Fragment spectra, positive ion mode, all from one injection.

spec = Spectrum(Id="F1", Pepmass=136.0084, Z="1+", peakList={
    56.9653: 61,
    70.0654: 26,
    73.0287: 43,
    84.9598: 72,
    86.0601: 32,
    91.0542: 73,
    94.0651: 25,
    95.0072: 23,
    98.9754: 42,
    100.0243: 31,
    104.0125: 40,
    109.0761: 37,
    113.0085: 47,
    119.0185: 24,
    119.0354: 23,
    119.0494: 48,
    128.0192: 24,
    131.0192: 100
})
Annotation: Fragments with one fitting formula: 73.0287 C3H5O2+. Eluted at 15 s.

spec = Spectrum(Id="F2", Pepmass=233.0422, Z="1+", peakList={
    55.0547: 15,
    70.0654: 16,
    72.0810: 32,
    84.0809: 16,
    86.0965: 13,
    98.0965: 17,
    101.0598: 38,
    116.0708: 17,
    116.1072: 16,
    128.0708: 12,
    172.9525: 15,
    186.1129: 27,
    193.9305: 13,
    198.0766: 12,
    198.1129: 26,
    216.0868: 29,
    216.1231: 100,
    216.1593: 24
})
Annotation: Fragments with one fitting formula: 128.0708 C6H10NO2+, 116.0708 C5H10NO2+, 84.0809 C5H10N+, 72.0810 C4H10N+, 70.0654 C4H8N+, 55.0547 C4H7+. Eluted at 18 s.

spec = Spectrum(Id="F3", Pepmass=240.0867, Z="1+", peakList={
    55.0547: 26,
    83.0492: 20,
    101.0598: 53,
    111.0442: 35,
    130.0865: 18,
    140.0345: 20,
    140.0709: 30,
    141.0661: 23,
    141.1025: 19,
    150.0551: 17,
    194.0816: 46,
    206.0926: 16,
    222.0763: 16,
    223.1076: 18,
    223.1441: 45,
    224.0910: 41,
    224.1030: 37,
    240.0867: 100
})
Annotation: Ion C11H14NO5+, likely [M+H]+ of C11H13NO5; structure open. Eluted at 23 s.
Peak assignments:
55.0547 C4H7+
83.0492 C5H7O+
101.0598 C5H9O2+
111.0442 C6H7O2+
140.0345 C6H6NO3+
140.0709 C7H10NO2+
150.0551 C8H8NO2+
194.0816 C10H12NO3+
222.0763 C11H12NO4+
240.0867 C11H14NO5+ precursor

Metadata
Sample origin: Homo sapiens
Instrument: Q Exactive
Study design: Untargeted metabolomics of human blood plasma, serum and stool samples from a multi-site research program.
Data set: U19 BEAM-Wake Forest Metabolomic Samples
